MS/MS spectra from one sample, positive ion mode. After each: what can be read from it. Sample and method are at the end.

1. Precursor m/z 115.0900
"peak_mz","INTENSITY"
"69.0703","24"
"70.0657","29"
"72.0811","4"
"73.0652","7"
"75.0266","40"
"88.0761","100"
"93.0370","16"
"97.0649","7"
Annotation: No confident formula. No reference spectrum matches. Elutes at 656 s.

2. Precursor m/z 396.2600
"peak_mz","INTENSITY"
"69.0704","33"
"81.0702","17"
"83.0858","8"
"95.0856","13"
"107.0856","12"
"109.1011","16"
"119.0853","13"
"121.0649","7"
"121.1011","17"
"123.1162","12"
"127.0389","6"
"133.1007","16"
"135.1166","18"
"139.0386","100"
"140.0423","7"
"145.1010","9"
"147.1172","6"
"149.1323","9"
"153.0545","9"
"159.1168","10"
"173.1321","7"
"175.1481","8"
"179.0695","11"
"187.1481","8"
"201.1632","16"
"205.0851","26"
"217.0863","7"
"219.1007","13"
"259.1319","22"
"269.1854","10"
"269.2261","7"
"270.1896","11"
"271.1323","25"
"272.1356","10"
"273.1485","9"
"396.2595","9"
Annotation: Best ion formula, uncertain: C26H35O3+. What was isolated is the M+1 isotope of that ion. Elutes at 681 s.

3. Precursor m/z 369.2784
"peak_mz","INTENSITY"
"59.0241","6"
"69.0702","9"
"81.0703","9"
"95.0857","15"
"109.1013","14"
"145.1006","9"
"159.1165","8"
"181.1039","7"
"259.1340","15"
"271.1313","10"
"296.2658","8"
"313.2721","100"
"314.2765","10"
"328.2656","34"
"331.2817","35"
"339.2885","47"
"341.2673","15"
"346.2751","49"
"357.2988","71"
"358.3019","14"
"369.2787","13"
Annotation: Fragments with one fitting formula: 159.1165 C12H15+, 145.1006 C11H13+, 109.1013 C8H13+, 95.0857 C7H11+, 81.0703 C6H9+, 69.0702 C5H9+. No confident formula. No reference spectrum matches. Elutes at 671 s.

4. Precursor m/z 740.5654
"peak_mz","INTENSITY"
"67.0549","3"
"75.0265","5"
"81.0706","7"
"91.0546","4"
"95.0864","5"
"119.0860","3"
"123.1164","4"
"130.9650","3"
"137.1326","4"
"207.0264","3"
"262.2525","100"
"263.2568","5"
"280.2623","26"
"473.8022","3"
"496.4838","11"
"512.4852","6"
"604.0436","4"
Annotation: Fragments with one fitting formula: 95.0864 C7H11+, 81.0706 C6H9+. No confident formula. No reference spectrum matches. Elutes at 664 s.

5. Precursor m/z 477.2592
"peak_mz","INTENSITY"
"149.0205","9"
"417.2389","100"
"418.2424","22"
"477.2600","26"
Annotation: Best ion formula, uncertain: C28H38NaO5+. Elutes at 667 s.
Annotated peaks: 149.0205 = C6H6NaO3+ | 417.2389 = C26H34NaO3+ (loss of C2H4O2) | 477.2600 = precursor

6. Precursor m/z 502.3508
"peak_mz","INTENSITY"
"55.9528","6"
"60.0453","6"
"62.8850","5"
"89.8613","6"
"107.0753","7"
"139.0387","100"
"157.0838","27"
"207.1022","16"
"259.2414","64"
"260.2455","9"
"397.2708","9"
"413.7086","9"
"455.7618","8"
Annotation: Best ion formula, uncertain: C30H48NO5+. Elutes at 649 s.
Annotated peaks: 60.0453 = C2H6NO+ | 139.0387 = C7H7O3+ | 207.1022 = C12H15O3+ | 259.2414 = C19H31+ | 397.2708 = C26H37O3+

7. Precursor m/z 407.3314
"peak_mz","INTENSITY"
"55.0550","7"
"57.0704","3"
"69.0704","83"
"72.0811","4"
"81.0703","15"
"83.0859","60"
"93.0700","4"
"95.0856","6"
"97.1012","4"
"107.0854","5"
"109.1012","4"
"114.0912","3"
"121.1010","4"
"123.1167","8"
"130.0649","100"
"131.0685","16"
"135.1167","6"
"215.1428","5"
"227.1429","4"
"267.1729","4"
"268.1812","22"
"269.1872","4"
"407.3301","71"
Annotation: Best ion formula, uncertain: C29H43O+. This scan alone may not settle the call. Elutes at 728 s.
Candidates for C29H42O [M+H]+, with the chance of each: CCC(C=CC(C)C1CCC2C3C=CC4=CC(=O)C=CC4(C)C3CCC12C)C(C)C, p=14% | other, p=86%
Annotated peaks: 55.0550 = C4H7+ | 69.0704 = C5H9+ | 81.0703 = C6H9+ | 83.0859 = C6H11+ | 93.0700 = C7H9+ | 95.0856 = C7H11+ | 107.0854 = C8H11+ | 109.1012 = C8H13+ | 123.1167 = C9H15+ | 135.1167 = C10H15+ | 215.1428 = C15H19O+ | 268.1812 = C19H24O+• | 407.3301 = precursor

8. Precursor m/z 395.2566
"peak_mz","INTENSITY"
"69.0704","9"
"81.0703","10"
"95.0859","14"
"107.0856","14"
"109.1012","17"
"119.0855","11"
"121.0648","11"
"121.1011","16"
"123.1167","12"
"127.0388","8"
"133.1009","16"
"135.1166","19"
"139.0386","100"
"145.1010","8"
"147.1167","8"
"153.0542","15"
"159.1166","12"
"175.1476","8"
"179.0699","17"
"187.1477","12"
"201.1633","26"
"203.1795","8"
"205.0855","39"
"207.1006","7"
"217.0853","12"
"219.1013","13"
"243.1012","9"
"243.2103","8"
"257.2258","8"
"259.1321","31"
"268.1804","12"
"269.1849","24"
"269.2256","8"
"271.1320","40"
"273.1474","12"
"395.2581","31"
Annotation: Best ion formula, uncertain: C26H35O3+. Elutes at 670 s.
Annotated peaks: 69.0704 = C5H9+ | 81.0703 = C6H9+ | 95.0859 = C7H11+ | 107.0856 = C8H11+ | 109.1012 = C8H13+ | 119.0855 = C9H11+ | 121.0648 = C8H9O+ | 121.1011 = C9H13+ | 123.1167 = C9H15+ | 127.0388 = C6H7O3+ | 133.1009 = C10H13+ | 135.1166 = C10H15+ | 139.0386 = C7H7O3+ | 145.1010 = C11H13+ | 147.1167 = C11H15+ | 153.0542 = C8H9O3+ | 159.1166 = C12H15+ | 175.1476 = C13H19+ | 179.0699 = C10H11O3+ | 187.1477 = C14H19+ | 201.1633 = C15H21+ | 203.1795 = C15H23+ | 205.0855 = C12H13O3+ | 207.1006 = C12H15O3+ | 217.0853 = C13H13O3+ | 219.1013 = C13H15O3+ | 243.1012 = C15H15O3+ | 243.2103 = C18H27+ | 257.2258 = C19H29+ | 259.1321 = C16H19O3+ | 268.1804 = C19H24O+• | 269.2256 = C20H29+ | 271.1320 = C17H19O3+ | 273.1474 = C17H21O3+ | 395.2581 = precursor

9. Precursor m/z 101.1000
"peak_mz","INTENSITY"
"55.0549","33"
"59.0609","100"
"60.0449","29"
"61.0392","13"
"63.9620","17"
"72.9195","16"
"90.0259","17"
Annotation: No confident formula. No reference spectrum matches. Elutes at 658 s.

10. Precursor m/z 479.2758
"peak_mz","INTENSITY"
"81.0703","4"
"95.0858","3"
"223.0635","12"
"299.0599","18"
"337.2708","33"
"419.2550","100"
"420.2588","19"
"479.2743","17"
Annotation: Ion C28H40NaO5+, likely [M+Na]+ of C28H40O5; structure open. Elutes at 645 s.
Candidates for C28H40O5 [M+Na]+, with the chance of each: CC(=O)OC1CC2C(C)(C)C(=O)C=CC2(C)C2CCC3(C)C(=CCC3C(CO)CC=O)C12C, p=19% | Aszonapyrone A, C=C1CCC2C(C)(CCC3C(C)(C)C(OC(C)=O)CCC32C)C1Cc1c(O)cc(C)oc1=O, p=7% | Sartorypyrone A, C=C1CCC(OC(C)=O)C(C)(C)C1CCC(C)=CCCC(C)=CCc1c(O)cc(C)oc1=O, p=6% | other, p=68%
Annotated peaks: 419.2550 = C26H36NaO3+ (loss of C2H4O2) | 479.2743 = precursor

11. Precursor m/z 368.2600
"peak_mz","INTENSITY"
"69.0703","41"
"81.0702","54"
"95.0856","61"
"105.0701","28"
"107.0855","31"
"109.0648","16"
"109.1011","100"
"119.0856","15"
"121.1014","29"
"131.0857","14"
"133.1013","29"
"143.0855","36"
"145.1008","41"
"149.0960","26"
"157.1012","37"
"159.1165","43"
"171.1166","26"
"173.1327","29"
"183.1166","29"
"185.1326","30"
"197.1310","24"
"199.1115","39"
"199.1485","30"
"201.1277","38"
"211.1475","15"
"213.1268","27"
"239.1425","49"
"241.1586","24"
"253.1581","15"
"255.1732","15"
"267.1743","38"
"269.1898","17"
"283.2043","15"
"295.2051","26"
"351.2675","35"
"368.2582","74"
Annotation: Fragments with one fitting formula: 173.1327 C13H17+, 171.1166 C13H15+, 159.1165 C12H15+, 157.1012 C12H13+, 145.1008 C11H13+, 143.0855 C11H11+, 133.1013 C10H13+, 131.0857 C10H11+, 121.1014 C9H13+, 119.0856 C9H11+, 109.1011 C8H13+, 107.0855 C8H11+, 105.0701 C8H9+, 95.0856 C7H11+, 81.0702 C6H9+, 69.0703 C5H9+. Candidate ion formulas, none certain: C21H38NO2S+ 0.25. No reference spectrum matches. Elutes at 659 s.

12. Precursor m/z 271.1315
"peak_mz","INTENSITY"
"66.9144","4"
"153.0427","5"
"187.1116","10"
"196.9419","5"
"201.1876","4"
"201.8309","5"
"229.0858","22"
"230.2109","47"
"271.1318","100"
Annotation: Best ion formula, uncertain: C17H19O3+. Elutes at 667 s.

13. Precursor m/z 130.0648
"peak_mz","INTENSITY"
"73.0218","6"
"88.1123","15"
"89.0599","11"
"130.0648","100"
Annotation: Best ion formula, uncertain: C9H8N+. Elutes at 764 s.

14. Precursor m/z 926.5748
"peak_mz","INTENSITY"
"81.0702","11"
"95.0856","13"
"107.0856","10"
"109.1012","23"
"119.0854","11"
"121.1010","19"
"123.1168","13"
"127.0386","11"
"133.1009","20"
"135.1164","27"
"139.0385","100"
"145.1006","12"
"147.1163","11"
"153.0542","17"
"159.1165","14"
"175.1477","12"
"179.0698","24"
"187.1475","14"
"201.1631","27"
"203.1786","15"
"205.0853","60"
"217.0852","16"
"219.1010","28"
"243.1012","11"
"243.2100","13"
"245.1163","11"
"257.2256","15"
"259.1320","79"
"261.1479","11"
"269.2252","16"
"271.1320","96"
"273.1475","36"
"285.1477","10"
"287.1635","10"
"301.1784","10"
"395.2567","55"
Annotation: Fragments with one fitting formula: 159.1165 C12H15+, 147.1163 C11H15+, 145.1006 C11H13+, 135.1164 C10H15+, 133.1009 C10H13+, 123.1168 C9H15+, 121.1010 C9H13+, 119.0854 C9H11+, 109.1012 C8H13+, 107.0856 C8H11+, 95.0856 C7H11+, 81.0702 C6H9+. No confident formula. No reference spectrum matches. Elutes at 669 s.

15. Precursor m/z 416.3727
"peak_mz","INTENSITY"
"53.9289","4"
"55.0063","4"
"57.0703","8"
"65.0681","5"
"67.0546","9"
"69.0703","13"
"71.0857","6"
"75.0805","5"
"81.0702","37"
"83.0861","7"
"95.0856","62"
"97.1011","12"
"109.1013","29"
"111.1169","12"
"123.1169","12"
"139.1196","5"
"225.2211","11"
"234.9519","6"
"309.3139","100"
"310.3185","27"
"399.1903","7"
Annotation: Best ion formula, uncertain: C24H50NO4+. Elutes at 737 s.
Candidates for C24H46O4 [M+NH4]+, with the chance of each: Dilauroyl peroxide, CCCCCCCCCCCC(=O)OOC(=O)CCCCCCCCCCC, p=32% | other, p=68%
Annotated peaks: 57.0703 = C4H9+ | 67.0546 = C5H7+ | 69.0703 = C5H9+ | 71.0857 = C5H11+ | 75.0805 = C4H11O+ | 81.0702 = C6H9+ | 83.0861 = C6H11+ | 95.0856 = C7H11+ | 97.1011 = C7H13+ | 109.1013 = C8H13+ | 111.1169 = C8H15+ | 123.1169 = C9H15+ | 225.2211 = C15H29O+ | 309.3139 = C21H41O+

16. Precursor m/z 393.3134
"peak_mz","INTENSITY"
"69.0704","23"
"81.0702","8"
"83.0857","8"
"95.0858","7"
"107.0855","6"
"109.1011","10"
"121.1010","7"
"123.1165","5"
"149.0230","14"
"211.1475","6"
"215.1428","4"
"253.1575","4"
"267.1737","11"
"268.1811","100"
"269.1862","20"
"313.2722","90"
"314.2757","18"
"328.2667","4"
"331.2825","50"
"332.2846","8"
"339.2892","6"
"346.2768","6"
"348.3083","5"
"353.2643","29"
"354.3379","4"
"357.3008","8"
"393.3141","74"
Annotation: Composition C28H41O+; not identified further. This scan alone may not settle the call. Some main peaks are unassigned, so the spectrum may be mixed. Elutes at 691 s.

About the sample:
Listed for the study as a whole: Bacteria, Fungi
Instrument: Q Exactive Plus
Preparation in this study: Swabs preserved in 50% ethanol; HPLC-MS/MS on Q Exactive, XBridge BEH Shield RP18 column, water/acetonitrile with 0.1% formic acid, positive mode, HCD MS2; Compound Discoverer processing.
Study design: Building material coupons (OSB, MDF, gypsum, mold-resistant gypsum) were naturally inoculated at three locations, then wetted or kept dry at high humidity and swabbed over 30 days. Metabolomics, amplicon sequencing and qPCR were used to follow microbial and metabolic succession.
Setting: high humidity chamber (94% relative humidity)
Material: building material coupon swab
Study: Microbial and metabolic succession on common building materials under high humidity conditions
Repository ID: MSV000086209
